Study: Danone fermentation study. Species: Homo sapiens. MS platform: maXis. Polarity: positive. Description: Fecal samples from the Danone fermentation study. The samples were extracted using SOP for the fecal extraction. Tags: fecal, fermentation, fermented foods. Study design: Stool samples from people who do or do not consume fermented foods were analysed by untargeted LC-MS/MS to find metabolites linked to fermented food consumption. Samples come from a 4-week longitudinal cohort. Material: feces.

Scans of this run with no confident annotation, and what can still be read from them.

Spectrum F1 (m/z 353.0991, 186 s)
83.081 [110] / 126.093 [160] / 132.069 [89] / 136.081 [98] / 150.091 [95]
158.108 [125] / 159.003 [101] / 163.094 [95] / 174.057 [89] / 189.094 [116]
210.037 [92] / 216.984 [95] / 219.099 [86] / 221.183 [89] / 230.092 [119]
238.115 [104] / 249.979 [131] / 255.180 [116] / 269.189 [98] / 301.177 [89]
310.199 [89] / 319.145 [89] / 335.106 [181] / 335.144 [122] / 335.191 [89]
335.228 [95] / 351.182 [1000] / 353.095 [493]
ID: Ion formula probably C18H18NaO6+. Another ion of the same compound would help confirm this.

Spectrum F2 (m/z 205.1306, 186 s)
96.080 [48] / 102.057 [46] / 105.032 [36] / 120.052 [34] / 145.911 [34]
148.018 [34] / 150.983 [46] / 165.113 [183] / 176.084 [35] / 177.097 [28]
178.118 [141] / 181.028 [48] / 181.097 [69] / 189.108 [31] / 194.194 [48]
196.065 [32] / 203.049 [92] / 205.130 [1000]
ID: The ion is C10H18N2NaO+. A better scan would help confirm this.

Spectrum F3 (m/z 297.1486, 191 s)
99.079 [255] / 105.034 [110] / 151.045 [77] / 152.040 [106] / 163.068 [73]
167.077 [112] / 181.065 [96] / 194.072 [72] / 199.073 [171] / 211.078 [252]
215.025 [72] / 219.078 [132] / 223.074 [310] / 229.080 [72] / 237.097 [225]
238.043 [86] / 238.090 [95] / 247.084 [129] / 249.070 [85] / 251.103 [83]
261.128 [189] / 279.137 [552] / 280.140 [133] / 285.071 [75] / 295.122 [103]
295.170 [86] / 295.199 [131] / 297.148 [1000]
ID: Ion formula probably C19H21O3+.

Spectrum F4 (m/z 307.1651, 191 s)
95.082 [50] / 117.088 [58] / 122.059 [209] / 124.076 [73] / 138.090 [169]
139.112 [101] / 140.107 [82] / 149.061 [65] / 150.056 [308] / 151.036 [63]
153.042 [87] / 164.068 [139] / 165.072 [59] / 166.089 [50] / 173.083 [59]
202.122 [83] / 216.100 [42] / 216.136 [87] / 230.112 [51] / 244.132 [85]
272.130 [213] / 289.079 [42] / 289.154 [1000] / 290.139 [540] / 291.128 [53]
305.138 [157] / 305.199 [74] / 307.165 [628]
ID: Ion formula probably C16H23N2O4+. A better scan would help confirm this.
Assigned peaks: 122.059 = C7H8NO+ (C9H15NO3 lost) | 124.076 = C7H10NO+ (C9H13NO3 lost) | 138.090 = C8H12NO+ (C8H11NO3 lost) | 139.112 = C9H15O+ (C7H8N2O3 lost) | 140.107 = C8H14NO+ (C8H9NO3 lost) | 202.122 = C13H16NO+ (C3H7NO3 lost) | 244.132 = C15H18NO2+ (CH5NO2 lost) | 289.154 = C16H21N2O3+ (H2O lost) | 307.165 = C16H23N2O4+ precursor

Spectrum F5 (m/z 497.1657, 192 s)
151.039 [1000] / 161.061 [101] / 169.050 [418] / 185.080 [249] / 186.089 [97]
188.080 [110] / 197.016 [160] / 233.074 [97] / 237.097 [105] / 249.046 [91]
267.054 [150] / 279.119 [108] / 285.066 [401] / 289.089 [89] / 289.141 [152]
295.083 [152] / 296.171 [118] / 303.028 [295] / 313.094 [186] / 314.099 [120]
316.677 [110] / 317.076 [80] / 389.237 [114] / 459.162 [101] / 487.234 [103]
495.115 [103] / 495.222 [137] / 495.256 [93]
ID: The ion is C23H29O12+. A better scan would help confirm this.

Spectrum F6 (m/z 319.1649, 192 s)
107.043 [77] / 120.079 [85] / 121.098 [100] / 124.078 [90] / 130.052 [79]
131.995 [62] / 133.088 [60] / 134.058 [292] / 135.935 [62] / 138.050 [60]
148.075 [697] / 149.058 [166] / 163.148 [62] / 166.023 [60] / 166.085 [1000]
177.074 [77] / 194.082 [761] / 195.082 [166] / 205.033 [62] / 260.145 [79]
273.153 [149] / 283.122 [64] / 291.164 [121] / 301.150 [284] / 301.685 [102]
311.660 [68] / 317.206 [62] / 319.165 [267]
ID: Ion formula probably C17H23N2O4+.
Assigned peaks: 120.079 = C8H10N+ (C9H13NO4 lost) | 134.058 = C8H8NO+ (C9H15NO3 lost) | 148.075 = C9H10NO+ (C8H13NO3 lost) | 163.148 = C12H19+ (C5H4N2O4 lost) | 166.085 = C9H12NO2+ (C8H11NO2 lost) | 319.165 = C17H23N2O4+ precursor
Candidates for C17H22N2O4 [M+H]+, with the chance of each: 0.14 CCc1c(Cc2[nH]c(C(=O)O)c(C)c2CC)[nH]c(C(=O)O)c1C | 0.86 not listed

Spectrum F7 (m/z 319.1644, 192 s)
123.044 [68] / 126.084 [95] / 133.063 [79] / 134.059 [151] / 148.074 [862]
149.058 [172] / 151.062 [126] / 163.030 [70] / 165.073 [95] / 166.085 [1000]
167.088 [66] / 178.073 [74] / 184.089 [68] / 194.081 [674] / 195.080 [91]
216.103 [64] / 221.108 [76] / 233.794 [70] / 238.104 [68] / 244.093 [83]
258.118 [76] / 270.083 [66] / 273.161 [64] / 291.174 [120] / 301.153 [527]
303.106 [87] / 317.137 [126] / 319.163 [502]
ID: Likely formula C17H22N2O4 ([M+H]+, ion C17H23N2O4+).
Assigned peaks: 123.044 = C7H7O2+ (C10H16N2O2 lost) | 133.063 = C9H9O+ (C8H14N2O3 lost) | 134.059 = C8H8NO+ (C9H15NO3 lost) | 148.074 = C9H10NO+ (C8H13NO3 lost) | 151.062 = C8H9NO2+• | 166.085 = C9H12NO2+ (C8H11NO2 lost) | 194.081 = C10H12NO3+ (C7H11NO lost) | 195.080 = C14H11O+ (C3H12N2O3 lost) | 301.153 = C17H21N2O3+ (H2O lost) | 319.163 = C17H23N2O4+ precursor
Candidates for C17H22N2O4 [M+H]+, with the chance of each: 0.22 CCc1c(Cc2[nH]c(C(=O)O)c(C)c2CC)[nH]c(C(=O)O)c1C | 0.78 not listed

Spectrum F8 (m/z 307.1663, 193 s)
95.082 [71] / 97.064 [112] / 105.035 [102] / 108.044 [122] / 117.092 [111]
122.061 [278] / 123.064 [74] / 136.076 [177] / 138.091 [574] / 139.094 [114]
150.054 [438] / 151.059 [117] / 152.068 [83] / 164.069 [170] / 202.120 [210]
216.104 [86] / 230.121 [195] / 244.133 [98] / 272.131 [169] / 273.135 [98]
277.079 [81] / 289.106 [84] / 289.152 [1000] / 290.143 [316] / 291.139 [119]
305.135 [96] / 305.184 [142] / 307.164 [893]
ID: The ion is C16H23N2O4+.

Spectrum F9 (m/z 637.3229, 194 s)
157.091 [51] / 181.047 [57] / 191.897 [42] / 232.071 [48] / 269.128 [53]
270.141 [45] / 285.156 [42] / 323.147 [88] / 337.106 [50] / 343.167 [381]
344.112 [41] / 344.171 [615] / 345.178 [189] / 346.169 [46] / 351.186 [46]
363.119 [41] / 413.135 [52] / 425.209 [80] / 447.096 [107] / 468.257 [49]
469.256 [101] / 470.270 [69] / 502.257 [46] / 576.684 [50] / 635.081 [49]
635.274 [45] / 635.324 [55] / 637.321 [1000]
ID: Ion formula probably C34H45N4O8+. Another ion of the same compound would help confirm this.
Assigned peaks: 232.071 = C11H10N3O3+ | 269.128 = C16H17N2O2+ | 323.147 = C17H23O6+ | 343.167 = C24H23O2+ | 344.112 = C18H18NO6+ | 344.171 = C19H24N2O4+• | 345.178 = C16H27NO7+• | 351.186 = C13H27N4O7+ | 425.209 = C29H29O3+ | 468.257 = C24H38NO8+ (C10H7N3 lost) | 470.270 = C22H38N4O7+• | 502.257 = C31H36NO5+ (C3H9N3O3 lost) | 637.321 = C34H45N4O8+ precursor

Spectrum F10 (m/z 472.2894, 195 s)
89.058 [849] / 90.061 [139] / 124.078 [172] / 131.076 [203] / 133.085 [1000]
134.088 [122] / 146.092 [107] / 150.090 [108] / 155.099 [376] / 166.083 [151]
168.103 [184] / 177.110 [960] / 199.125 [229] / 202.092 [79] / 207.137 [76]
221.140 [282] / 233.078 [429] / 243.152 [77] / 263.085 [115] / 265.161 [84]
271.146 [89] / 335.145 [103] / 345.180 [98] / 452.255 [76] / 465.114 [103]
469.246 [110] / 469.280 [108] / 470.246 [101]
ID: Ion formula probably C24H42NO8+.

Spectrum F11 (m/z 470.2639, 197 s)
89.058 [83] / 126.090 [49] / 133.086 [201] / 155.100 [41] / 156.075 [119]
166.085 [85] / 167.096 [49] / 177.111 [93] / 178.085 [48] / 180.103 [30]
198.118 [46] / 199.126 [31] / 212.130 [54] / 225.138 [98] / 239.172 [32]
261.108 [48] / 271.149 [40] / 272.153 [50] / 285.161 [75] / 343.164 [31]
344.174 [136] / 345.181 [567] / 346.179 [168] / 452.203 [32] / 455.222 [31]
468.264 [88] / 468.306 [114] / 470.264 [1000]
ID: Ion formula probably C26H36N3O5+. May be an in-source fragment.

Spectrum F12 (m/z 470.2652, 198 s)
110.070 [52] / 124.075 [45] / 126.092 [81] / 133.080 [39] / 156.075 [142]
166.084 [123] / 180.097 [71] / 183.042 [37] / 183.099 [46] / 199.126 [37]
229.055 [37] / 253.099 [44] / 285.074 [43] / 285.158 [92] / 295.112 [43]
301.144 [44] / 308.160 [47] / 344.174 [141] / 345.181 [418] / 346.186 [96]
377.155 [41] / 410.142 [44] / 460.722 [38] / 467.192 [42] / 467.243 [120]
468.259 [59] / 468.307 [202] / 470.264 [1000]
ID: Ion formula probably C26H36N3O5+. May be an in-source fragment.

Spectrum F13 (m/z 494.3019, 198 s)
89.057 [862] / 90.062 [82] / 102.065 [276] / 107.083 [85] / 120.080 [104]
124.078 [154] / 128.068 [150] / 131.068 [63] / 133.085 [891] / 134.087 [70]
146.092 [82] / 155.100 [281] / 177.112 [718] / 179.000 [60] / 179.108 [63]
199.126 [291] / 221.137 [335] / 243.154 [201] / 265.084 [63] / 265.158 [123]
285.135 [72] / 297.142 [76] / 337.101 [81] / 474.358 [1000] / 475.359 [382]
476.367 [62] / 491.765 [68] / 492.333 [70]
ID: By mass alone: 146.092 C5H12N3O2+, 133.085 C6H13O3+, 120.080 C8H10N+. Commonly read as 133.085 (polyethylene glycol unit), though other structures fit.

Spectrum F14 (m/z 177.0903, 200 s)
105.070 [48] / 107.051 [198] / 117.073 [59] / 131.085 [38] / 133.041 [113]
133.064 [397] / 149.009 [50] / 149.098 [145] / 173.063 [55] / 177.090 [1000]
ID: The ion is C11H13O2+. A better scan would help confirm this.

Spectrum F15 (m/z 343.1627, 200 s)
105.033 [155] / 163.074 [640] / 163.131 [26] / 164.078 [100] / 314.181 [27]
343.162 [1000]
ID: Ion formula probably C17H24N2NaO4+. A better scan would help confirm this.
Assigned peaks: 105.033 = C7H5O+ | 163.074 = C10H11O2+ (C7H13N2NaO2 lost)

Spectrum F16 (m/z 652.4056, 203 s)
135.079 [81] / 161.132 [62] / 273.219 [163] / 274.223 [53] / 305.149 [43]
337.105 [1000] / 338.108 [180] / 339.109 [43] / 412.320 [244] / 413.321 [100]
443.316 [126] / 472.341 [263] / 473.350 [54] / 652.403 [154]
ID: Losses from the precursor: C6H12O6 to 472.341. By mass alone: 161.132 C12H17+.

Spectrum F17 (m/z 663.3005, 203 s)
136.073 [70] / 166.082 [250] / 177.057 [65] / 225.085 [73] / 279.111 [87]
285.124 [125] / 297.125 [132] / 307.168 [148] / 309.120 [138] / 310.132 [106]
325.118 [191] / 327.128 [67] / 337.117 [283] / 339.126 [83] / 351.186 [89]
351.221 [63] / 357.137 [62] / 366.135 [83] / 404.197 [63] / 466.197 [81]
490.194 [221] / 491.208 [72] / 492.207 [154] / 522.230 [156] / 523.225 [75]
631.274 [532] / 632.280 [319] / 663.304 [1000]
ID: Losses from the precursor: CH4O to 631.274.

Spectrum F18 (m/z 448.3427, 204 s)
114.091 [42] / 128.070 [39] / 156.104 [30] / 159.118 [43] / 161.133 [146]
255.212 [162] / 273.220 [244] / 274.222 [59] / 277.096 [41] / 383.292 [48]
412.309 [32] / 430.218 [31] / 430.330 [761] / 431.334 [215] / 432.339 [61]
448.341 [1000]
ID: The ion is C27H46NO4+. Likely class: Steroids and steroid derivatives. A better scan would help confirm this.
Assigned peaks: 114.091 = C6H12NO+ | 128.070 = C6H10NO2+ | 161.133 = C12H17+ | 273.220 = C19H29O+ (C8H17NO3 lost) | 383.292 = C26H39O2+ (CH7NO2 lost) | 430.330 = C27H44NO3+ (H2O lost) | 448.341 = C27H46NO4+ precursor

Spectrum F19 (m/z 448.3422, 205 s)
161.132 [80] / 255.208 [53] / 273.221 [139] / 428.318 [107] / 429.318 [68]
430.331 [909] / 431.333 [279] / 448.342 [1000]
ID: The ion is C27H46NO4+. A better scan would help confirm this.
Assigned peaks: 161.132 = C12H17+ | 273.221 = C19H29O+ (C8H17NO3 lost) | 430.331 = C27H44NO3+ (H2O lost) | 448.342 = C27H46NO4+ precursor
